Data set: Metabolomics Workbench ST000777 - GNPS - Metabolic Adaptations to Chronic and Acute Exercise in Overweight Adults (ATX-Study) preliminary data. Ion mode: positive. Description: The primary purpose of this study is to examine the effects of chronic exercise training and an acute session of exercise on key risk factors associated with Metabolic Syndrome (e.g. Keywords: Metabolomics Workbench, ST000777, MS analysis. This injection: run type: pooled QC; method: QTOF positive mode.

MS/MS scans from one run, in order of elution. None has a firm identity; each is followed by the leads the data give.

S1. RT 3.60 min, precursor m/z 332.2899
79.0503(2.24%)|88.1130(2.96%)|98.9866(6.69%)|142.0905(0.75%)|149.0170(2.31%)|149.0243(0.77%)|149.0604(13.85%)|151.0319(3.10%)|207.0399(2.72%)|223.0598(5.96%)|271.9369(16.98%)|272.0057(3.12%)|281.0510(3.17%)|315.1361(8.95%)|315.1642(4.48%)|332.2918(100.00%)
Ion formula C20H39NNaO+; adduct and structure open. This ion alone may not settle the call.

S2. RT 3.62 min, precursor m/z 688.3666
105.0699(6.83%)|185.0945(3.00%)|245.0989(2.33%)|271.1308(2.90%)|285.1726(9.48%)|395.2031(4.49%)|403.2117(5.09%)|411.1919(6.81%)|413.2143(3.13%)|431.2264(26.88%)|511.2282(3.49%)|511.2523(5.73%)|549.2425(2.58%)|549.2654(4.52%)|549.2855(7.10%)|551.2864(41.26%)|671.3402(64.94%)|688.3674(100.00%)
Neutral losses: NH3 to 671.3402. Fragments with one fitting formula: 105.0699 C8H9+. Formula: undetermined. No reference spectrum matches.

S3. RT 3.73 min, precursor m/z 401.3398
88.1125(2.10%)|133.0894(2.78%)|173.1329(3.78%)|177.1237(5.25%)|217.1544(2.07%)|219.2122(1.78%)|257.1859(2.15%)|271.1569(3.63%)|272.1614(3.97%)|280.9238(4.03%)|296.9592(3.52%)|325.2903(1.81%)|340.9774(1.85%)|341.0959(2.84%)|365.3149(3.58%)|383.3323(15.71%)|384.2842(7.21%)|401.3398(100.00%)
Likely formula C27H44O2 ([M+H]+, ion C27H45O2+).

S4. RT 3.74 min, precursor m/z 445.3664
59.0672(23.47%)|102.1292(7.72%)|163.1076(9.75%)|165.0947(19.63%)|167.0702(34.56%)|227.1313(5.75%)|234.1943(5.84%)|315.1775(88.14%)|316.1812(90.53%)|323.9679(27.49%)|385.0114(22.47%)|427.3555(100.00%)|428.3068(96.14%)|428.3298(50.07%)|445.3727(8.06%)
Best ion formula, uncertain: C29H49O3+.

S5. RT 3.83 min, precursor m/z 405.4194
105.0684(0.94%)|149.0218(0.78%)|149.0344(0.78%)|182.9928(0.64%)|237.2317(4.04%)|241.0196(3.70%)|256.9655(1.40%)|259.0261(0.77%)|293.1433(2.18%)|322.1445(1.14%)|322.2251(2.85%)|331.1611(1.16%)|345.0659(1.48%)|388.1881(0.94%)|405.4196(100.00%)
Best ion formula, uncertain: C27H53N2+.

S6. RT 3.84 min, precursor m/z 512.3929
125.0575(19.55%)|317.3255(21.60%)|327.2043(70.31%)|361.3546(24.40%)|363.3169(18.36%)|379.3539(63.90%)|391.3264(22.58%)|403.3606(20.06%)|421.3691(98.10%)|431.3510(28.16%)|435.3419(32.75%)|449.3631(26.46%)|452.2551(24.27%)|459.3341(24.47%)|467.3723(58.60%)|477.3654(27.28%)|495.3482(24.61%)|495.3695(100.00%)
Ion formula C29H54NO6+; adduct and structure open. This scan alone may not settle the call. (p = 0.91).
Assigned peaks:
327.2043 C17H29NO5+•
421.3691 C27H49O3+ (loss of C2H5NO3)
431.3510 C28H47O3+ (loss of CH7NO3)
449.3631 C28H49O4+ (loss of CH5NO2)
467.3723 C28H51O5+ (loss of CH3NO)
495.3695 C29H51O6+ (loss of NH3)

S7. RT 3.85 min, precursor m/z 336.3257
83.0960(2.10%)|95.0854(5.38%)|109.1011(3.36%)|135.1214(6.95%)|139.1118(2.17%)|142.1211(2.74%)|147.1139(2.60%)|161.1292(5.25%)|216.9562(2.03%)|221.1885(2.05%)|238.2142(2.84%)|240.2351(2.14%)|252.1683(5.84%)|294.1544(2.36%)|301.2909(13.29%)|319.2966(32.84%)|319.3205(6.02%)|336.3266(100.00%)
Ion formula C22H42NO+; adduct and structure open. This scan alone may not settle the call.

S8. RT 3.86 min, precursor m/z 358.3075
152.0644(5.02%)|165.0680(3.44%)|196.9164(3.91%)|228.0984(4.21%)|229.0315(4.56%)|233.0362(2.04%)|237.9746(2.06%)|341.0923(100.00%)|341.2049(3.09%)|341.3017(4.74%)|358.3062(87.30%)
Best ion formula, uncertain: C22H41NNaO+. This ion alone may not settle the call.

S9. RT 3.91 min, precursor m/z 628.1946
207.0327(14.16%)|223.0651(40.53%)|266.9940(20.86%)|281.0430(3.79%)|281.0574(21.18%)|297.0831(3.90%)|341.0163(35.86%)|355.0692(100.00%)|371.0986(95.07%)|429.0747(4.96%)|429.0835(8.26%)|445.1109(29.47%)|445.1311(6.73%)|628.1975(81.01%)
Reads as siloxane background ion. (p = 0.95)

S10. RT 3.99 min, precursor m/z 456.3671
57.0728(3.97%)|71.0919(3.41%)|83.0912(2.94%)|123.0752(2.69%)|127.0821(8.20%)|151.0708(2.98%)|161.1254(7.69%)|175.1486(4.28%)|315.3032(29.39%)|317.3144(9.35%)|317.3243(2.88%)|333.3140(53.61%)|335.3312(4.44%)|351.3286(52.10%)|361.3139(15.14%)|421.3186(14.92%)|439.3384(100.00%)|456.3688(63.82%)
Ion formula C26H50NO5+; adduct and structure open. This scan alone may not settle the call.

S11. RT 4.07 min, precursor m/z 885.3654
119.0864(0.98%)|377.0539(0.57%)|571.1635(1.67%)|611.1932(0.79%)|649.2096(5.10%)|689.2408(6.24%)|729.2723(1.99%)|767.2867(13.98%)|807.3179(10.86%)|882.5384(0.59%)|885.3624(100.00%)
Neutral losses: C6H6 to 807.3179. Fragments with one fitting formula: 119.0864 C9H11+. Formula: undetermined. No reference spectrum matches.

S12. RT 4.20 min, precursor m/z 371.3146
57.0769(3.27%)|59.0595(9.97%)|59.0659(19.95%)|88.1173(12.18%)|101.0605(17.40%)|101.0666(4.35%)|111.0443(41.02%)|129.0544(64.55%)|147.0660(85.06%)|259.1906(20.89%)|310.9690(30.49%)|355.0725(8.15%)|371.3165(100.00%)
Likely Di(2-ethylhexyl) adipate, CCCCC(CC)COC(=O)CCCCC(=O)OCC(CC)CCCC (C22H42O4, [M+H]+). (p = 0.86).
Assigned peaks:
101.0605 C5H9O2+
111.0443 C6H7O2+
129.0544 C6H9O3+
147.0660 C6H11O4+
259.1906 C14H27O4+ (piece *OC(=O)CCCCC(=O)OCC(CC)CCCC)
371.3165 C22H43O4+ precursor
Ranked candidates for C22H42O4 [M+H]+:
Di(2-ethylhexyl) adipate, CCCCC(CC)COC(=O)CCCCC(=O)OCC(CC)CCCC 0.86
Dioctyl adipate, CCCCCCCCOC(=O)CCCCC(=O)OCCCCCCCC 0.03
other 0.11

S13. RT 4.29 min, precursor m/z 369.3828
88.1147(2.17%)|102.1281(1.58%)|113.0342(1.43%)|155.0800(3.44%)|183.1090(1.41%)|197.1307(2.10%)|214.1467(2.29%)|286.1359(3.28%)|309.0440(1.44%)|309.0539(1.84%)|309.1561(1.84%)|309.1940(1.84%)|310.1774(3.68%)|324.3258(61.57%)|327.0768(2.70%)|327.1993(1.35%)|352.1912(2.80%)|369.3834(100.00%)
Likely formula C23H48N2O ([M+H]+, ion C23H49N2O+). This scan alone may not settle the call. (p = 0.80).
Assigned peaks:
324.3258 C21H42NO+ (loss of C2H7N)
369.3834 C23H49N2O+ precursor
Ranked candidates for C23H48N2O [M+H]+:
Stearamidopropyl dimethylamine, CCCCCCCCCCCCCCCCCC(=O)NCCCN(C)C 0.41
N-[3-(dimethylamino)propyl]-16-methylheptadecanamide, CC(C)CCCCCCCCCCCCCCC(=O)NCCCN(C)C 0.23
N-[1-(dimethylamino)propan-2-yl]octadecanamide, CCCCCCCCCCCCCCCCCC(=O)NC(C)CN(C)C 0.07
other 0.29

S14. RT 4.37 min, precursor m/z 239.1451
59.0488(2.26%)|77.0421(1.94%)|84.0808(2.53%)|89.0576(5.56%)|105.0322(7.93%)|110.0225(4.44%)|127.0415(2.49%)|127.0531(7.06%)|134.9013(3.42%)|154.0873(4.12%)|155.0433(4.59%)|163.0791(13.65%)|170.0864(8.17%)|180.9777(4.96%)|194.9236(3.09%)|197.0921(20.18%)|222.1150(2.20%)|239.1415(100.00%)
Fragments with one fitting formula: 59.0488 C3H7O+. Formula: undetermined. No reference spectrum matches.

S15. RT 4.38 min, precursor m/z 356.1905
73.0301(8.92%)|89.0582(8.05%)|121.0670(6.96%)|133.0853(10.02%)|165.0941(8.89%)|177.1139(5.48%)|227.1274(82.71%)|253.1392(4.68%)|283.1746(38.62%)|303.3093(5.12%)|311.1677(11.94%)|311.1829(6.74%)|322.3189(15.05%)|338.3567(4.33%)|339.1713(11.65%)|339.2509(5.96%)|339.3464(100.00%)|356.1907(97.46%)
Best ion formula, uncertain: C14H30NO9+. The call may need more than this one scan.
